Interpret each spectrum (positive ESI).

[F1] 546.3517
strong (>30%): 487.2777 [C23H45NaO7P+ (C3H9N lost)] 546.3517 [C26H54NNaO7P+ (precursor)]
medium (5-30%): 86.0984 104.1078 165.0802 341.3036 [C21H41O3+] 488.2802 489.2879 543.3425 543.3834 544.2861 544.3614 544.8346
weak (<5%): 525.3788
Annotation: Tentatively the lipid LPC 18:0 (C26H54NO7P, [M+Na]+). Estimated probability 0.68. Eluted at 502 s.

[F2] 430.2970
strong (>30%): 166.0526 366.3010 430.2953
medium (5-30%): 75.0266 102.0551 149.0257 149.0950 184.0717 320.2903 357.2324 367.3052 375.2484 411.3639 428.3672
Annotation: Likely formula C23H43NO4S ([M+H]+, ion C23H44NO4S+). Eluted at 502 s.

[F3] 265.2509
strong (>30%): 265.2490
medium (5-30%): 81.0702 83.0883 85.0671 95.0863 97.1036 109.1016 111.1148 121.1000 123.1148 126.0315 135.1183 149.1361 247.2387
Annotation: By mass alone: 121.1000 C9H13+, 81.0702 C6H9+. No confident formula. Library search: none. Eluted at 504 s.

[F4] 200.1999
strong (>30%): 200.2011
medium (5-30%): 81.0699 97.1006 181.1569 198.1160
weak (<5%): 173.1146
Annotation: The ion is C12H26NO+. Eluted at 508 s.

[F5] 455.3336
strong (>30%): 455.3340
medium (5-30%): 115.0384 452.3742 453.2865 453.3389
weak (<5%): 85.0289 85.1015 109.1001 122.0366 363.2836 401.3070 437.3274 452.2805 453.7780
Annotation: By mass alone: 115.0384 C5H7O3+, 109.1001 C8H13+, 85.1015 C6H13+, 85.0289 C4H5O2+. No confident formula. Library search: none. Eluted at 509 s.

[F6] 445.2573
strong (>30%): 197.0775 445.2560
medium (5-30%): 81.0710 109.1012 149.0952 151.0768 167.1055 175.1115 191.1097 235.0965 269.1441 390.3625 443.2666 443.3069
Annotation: By mass alone: 109.1012 C8H13+. No confident formula. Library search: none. Eluted at 509 s.

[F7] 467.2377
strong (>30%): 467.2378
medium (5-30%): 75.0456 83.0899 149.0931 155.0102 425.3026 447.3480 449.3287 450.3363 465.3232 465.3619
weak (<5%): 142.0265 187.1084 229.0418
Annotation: Best ion formula, uncertain: C26H36NaO6+. Eluted at 510 s.

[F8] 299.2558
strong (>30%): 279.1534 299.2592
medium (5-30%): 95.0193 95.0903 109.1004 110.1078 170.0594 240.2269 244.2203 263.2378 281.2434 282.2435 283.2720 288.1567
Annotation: By mass alone: 109.1004 C8H13+. No confident formula. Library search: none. Eluted at 514 s.

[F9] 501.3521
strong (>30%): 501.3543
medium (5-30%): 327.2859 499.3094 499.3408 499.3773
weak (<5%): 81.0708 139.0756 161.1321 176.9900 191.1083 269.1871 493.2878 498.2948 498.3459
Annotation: Best ion formula, uncertain: C29H50NaO5+. Another ion of the same compound would help confirm this. Eluted at 515 s.

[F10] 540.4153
strong (>30%): 366.3131 [C26H40N+] 523.3888 [C33H51N2O3+ (NH3 lost)] 540.4158 [C33H54N3O3+ (precursor)]
medium (5-30%): 144.0806 [C10H10N+] 167.0745 168.0822 352.2988 [C25H38N+] 354.3082 [C20H40N3O2+] 365.2985 381.3222 382.3302 [C23H44NO3+] 524.3916 537.2498 538.8392
Annotation: Likely formula C33H53N3O3 ([M+H]+, ion C33H54N3O3+). Estimated probability 0.73. Eluted at 517 s.

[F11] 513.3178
strong (>30%): 341.3045 [C21H41O3+]
medium (5-30%): 104.1069 184.0741 342.3081 510.3959 511.3279 511.3971
weak (<5%): 117.0547 187.1086 223.1753 267.1964 283.2368 495.3881 510.3203
Annotation: Tentatively the lipid LPG 18:0 (C24H49O9P, [M+H]+). This scan alone may not settle the call. Estimated probability 0.63. Eluted at 518 s.

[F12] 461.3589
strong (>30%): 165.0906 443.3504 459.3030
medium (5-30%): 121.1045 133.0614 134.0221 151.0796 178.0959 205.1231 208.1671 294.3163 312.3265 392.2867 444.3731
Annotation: Best ion formula, uncertain: C29H49O4+. Eluted at 518 s.

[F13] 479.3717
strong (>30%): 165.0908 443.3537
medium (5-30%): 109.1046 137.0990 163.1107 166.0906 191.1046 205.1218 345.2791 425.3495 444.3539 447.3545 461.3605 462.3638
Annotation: The ion is C29H51O5+. Eluted at 519 s.

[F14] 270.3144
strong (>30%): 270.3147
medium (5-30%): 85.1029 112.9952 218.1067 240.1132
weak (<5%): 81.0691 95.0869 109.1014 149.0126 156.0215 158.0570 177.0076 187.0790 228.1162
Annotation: Best ion formula, uncertain: C18H40N+. Eluted at 519 s.

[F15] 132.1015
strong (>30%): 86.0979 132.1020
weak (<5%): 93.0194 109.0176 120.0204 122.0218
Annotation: The ion is C6H14NO2+. Eluted at 520 s.

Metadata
Organism or sample type: Mus musculus
MS platform: maXis
Preparation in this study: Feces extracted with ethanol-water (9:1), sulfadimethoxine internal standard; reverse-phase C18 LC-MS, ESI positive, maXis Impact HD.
Sample: material: feces; health: FVB, NASH driven HCC, no IgA; time: 5 months; antibiotics: none; extract: ethanol-water (9:1); treatment: high-fat diet; method: reverse phase C18, ESI positive, maXis Impact HD; genotype: Iga knockout; strain: FVB
Study: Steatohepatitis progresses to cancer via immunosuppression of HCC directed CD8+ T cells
